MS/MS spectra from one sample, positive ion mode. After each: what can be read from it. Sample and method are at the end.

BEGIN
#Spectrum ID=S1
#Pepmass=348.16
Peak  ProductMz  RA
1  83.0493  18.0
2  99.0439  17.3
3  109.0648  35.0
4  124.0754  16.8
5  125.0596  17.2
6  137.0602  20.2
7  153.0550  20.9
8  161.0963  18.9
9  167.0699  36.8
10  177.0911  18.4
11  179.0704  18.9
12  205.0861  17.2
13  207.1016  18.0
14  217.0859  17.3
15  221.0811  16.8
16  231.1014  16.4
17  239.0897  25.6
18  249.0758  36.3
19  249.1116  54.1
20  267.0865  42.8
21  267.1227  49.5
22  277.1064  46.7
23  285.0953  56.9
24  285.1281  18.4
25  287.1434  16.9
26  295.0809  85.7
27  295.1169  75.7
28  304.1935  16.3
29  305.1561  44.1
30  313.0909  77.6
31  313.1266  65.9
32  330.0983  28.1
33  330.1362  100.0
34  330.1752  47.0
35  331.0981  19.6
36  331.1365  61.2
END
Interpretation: Low-mass fragments fit 153.0550 C8H9O3+, 137.0602 C8H9O2+, 125.0596 C7H9O2+, 109.0648 C7H9O+, 99.0439 C5H7O2+, 83.0493 C5H7O+. tR 3.3 min.

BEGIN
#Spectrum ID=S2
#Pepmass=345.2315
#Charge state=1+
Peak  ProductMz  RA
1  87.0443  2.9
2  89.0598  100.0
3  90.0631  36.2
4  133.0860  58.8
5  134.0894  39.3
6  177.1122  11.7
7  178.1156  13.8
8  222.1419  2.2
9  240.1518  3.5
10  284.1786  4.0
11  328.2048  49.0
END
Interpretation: Likely heptaethylene glycol, OCCOCCOCCOCCOCCOCCOCCO (C14H30O8, [M+NH4]+). Likely class: Organooxygen compounds. What was isolated is the M+1 isotope of that ion. (p = 0.89). tR 3.3 min.

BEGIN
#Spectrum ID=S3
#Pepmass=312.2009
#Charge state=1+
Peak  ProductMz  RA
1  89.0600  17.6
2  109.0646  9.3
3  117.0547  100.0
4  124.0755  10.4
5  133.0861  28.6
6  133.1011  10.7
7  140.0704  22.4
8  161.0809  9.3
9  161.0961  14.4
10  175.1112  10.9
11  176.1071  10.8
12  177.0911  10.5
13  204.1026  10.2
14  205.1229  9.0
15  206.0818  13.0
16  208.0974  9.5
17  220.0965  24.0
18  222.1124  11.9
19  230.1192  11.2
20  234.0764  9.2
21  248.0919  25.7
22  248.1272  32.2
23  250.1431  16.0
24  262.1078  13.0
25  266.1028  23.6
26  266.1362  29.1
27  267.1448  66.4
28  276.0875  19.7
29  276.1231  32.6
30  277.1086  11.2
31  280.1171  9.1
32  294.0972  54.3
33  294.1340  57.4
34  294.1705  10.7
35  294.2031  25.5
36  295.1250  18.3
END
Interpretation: Low-mass fragments fit 140.0704 C7H10NO2+, 133.1011 C10H13+, 133.0861 C6H13O3+, 89.0600 C4H9O2+. Often a marker: 133.0861 (polyethylene glycol unit), 89.0600 (polyethylene glycol unit); isomers are possible. tR 3.4 min.

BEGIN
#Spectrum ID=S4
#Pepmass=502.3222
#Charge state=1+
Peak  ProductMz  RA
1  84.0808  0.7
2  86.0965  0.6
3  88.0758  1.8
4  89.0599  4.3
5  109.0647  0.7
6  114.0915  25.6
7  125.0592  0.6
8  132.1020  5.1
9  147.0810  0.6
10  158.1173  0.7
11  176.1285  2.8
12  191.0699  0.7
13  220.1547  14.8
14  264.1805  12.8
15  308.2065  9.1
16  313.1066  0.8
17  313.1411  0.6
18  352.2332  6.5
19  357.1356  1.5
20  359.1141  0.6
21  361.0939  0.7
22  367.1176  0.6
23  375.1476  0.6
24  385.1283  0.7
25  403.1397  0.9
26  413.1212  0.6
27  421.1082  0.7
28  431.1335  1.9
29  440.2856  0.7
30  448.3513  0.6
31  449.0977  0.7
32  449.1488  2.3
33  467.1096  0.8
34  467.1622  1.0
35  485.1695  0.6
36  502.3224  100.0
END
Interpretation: Low-mass fragments fit 132.1020 C6H14NO2+, 114.0915 C6H12NO+, 89.0599 C4H9O2+, 88.0758 C4H10NO+. Often a marker: 89.0599 (polyethylene glycol unit); isomers are possible. tR 3.4 min.

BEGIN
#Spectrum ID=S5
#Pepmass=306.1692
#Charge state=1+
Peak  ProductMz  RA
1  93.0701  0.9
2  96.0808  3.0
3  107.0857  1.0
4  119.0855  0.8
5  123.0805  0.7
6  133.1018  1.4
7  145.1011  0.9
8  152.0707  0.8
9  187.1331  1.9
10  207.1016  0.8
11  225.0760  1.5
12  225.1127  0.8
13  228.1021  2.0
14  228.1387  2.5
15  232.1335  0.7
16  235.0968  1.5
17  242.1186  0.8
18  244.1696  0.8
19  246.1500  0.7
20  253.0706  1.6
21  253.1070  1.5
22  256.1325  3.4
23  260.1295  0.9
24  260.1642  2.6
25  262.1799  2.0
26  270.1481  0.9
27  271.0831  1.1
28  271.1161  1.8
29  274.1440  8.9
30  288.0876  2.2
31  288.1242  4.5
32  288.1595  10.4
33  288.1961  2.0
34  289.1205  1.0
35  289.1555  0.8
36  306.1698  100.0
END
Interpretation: Low-mass fragments fit 152.0707 C8H10NO2+, 145.1011 C11H13+, 133.1018 C10H13+, 123.0805 C8H11O+, 119.0855 C9H11+, 107.0857 C8H11+, 96.0808 C6H10N+, 93.0701 C7H9+. tR 3.5 min.

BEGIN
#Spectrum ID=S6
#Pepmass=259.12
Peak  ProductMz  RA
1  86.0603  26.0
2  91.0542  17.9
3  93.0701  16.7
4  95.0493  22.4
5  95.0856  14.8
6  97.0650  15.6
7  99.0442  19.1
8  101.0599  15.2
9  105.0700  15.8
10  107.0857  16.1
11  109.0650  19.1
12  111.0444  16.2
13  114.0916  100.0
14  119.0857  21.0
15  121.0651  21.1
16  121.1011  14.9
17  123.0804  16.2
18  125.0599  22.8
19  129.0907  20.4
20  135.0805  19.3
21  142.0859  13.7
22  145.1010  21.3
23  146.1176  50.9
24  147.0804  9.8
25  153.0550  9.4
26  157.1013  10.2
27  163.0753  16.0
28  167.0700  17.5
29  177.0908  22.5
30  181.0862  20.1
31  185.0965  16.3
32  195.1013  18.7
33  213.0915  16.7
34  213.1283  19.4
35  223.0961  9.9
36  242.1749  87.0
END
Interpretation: Low-mass fragments fit 157.1013 C12H13+, 146.1176 C7H16NO2+, 135.0805 C9H11O+, 125.0599 C7H9O2+, 123.0804 C8H11O+, 121.1011 C9H13+, 121.0651 C8H9O+, 119.0857 C9H11+, 114.0916 C6H12NO+, 111.0444 C6H7O2+, 109.0650 C7H9O+, 107.0857 C8H11+, 105.0700 C8H9+, 101.0599 C5H9O2+, 99.0442 C5H7O2+, 97.0650 C6H9O+, 95.0856 C7H11+, 95.0493 C6H7O+, 93.0701 C7H9+, 91.0542 C7H7+, 86.0603 C4H8NO+. Often a marker: 91.0542 (benzyl or tropylium); isomers are possible. tR 3.6 min.

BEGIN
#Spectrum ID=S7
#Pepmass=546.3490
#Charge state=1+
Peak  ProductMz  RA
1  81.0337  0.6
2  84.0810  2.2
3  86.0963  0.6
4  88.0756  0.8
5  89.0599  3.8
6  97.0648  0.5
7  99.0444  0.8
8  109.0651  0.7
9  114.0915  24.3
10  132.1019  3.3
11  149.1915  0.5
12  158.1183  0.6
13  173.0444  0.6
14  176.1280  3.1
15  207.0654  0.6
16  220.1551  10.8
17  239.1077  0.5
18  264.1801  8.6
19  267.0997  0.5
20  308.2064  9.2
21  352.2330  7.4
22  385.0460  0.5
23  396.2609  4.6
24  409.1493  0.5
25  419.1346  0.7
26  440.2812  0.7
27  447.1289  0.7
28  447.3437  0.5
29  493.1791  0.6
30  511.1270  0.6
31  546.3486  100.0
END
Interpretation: Low-mass fragments fit 132.1019 C6H14NO2+, 114.0915 C6H12NO+, 89.0599 C4H9O2+, 84.0810 C5H10N+. Often a marker: 89.0599 (polyethylene glycol unit); isomers are possible. tR 3.6 min.

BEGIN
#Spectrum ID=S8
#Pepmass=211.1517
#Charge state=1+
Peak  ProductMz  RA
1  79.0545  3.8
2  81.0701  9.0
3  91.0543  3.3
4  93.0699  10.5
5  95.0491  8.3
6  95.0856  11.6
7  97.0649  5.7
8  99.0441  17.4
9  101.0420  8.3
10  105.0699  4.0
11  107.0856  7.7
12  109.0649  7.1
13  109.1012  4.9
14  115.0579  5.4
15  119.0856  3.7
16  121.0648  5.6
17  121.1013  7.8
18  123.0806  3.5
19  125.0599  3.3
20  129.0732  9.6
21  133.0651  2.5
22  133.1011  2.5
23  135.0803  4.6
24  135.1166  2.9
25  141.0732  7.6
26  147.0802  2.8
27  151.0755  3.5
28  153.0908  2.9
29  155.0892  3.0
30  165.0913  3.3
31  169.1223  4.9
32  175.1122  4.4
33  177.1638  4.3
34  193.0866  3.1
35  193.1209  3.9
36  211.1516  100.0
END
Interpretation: Low-mass fragments fit 135.1166 C10H15+, 121.1013 C9H13+, 109.1012 C8H13+, 107.0856 C8H11+, 95.0856 C7H11+, 93.0699 C7H9+, 81.0701 C6H9+, 79.0545 C6H7+. tR 3.6 min.

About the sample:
Source given for the study: environmental samples
Instrument: Q Exactive
Preparation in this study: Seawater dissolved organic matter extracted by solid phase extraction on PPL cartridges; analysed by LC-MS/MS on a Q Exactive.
Extract: PPL solid phase extraction
Setting: coral reef
Material: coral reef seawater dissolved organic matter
Title: Coral Reef DOM - HRAMP
Keywords: Coral reef, DOM, Dissolved Organic Matter, Environmental Metabolomics
MassIVE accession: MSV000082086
